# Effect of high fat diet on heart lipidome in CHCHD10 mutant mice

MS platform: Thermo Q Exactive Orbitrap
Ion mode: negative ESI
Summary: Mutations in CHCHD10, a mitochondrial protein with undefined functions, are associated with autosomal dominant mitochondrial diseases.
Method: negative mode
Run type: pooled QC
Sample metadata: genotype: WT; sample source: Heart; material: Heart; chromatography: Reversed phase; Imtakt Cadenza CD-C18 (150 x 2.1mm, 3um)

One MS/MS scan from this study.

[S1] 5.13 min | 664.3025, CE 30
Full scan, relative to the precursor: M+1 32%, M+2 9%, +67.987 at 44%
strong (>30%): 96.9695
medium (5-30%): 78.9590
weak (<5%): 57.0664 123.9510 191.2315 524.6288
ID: Formula candidates: C30H52NO11P2- 0.81. The first would be C30H53NO11P2 as [M-H]-. If C30H52NO11P2-: assigned ions: 96.9695 H2O4P-, 78.9590 O3P-.
